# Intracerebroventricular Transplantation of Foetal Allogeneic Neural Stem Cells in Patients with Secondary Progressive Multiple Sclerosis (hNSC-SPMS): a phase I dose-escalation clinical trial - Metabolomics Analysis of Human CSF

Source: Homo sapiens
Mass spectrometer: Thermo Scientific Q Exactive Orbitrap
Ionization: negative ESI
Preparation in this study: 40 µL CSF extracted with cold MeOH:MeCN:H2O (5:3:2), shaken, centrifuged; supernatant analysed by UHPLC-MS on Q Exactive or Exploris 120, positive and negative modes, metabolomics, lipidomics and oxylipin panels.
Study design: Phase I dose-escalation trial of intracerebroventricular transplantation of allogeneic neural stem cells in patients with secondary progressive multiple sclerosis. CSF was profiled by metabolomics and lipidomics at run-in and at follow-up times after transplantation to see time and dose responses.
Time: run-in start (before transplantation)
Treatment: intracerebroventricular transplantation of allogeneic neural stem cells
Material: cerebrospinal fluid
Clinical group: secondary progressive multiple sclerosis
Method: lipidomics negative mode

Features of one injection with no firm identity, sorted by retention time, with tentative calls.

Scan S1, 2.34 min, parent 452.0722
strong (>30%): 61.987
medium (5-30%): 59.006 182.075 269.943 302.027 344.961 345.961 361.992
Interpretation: Likely inorganic or metal-containing ion. The spectrum may be mixed.

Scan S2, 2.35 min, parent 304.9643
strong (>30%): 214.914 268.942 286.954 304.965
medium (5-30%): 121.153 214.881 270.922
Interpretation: Likely inorganic or metal-containing ion.

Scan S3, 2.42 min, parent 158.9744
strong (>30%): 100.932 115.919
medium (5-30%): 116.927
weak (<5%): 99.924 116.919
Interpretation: Likely inorganic or metal-containing ion.

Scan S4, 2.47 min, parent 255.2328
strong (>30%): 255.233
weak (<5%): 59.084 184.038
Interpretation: Composition C16H31O2-; not identified further. This scan alone may not settle the call.

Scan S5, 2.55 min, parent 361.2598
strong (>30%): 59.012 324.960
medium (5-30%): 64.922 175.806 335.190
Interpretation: Ion formula probably C19H37O6-. This scan alone may not settle the call. Some main peaks are unassigned, so the spectrum may be mixed.

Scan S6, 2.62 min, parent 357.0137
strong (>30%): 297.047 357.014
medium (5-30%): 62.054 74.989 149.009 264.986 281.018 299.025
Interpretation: Tentative formulas, best first: C10H13O12S- (score 0.35, explains 79%).

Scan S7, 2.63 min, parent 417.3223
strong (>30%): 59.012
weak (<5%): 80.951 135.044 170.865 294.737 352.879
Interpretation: Ion formula probably C23H45O6-.

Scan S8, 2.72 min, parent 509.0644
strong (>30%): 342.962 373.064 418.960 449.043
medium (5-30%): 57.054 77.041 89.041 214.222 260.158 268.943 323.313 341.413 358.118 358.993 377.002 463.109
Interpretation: Losses from the precursor: C2H4O2 to 449.043. Low-mass fragments fit 77.041 C6H5-. The spectrum may be mixed.

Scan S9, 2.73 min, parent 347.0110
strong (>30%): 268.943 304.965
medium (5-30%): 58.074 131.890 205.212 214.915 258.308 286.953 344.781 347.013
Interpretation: Likely inorganic or metal-containing ion.

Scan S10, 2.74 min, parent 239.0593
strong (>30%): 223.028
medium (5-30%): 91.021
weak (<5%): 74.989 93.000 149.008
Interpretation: Tentative formulas, best first: C11H12ClN2O2- (score 0.82, explains 94%). The first would be C11H13ClN2O2 as [M-H]-.

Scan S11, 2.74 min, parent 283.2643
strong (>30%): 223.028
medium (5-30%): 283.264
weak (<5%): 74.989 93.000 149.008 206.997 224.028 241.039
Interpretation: Ion formula probably C18H35O2-. Some main peaks are unassigned, so the spectrum may be mixed.

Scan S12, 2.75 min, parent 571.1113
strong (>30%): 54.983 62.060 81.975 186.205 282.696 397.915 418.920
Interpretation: Likely inorganic or metal-containing ion.

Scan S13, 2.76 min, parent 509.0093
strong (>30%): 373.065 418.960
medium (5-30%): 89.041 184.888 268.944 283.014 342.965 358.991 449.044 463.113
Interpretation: Not annotated. The spectrum may be mixed.

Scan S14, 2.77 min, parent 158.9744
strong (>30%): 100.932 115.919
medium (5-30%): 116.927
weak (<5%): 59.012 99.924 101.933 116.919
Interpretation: Likely inorganic or metal-containing ion.

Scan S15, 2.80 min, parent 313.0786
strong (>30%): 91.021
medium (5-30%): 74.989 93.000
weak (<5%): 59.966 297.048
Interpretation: Tentative formulas, best first: C14H18ClN2O2S- (score 0.13, explains 93%).

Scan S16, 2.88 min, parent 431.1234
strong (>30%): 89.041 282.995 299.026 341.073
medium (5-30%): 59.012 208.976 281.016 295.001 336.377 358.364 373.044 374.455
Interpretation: Likely metal adduct ion. The spectrum may be mixed.
